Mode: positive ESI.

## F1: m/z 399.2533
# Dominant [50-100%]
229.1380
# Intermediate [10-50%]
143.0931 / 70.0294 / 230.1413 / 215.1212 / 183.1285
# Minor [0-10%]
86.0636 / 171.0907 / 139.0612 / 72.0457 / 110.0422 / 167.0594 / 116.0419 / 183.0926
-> Fragments with one fitting formula: 143.0931 C5H11N4O+, 139.0612 C5H7N4O+. Retention time: 161 s.

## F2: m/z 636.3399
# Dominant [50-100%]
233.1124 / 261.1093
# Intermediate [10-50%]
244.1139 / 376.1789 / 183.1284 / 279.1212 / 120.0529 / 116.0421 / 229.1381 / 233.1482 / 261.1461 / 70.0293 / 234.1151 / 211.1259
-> Fragments with one fitting formula: 70.0293 C3H4NO+. Retention time: 190 s.

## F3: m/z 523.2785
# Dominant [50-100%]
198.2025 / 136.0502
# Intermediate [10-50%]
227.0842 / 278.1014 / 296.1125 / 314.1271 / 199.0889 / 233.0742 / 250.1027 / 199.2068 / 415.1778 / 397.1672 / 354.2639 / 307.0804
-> Unassigned. Retention time: 252 s.

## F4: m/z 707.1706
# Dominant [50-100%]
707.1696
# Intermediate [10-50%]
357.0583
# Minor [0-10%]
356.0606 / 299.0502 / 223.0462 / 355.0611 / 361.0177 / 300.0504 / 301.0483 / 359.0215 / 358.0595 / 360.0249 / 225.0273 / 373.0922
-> Ranked ion formulas (unconfirmed): C30H35N4O12S2+ (score 0.09, explains 100%). Retention time: 415 s.

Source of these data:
Study organism: Skin microbe isolates
MS platform: impact HD
Medium: TSB
Setting: human skin isolate
Extract: SPE HLB, 100% MeOH elution
Material: culture extract of skin isolate
Project: Human Skin Microbiome Isolates
MassIVE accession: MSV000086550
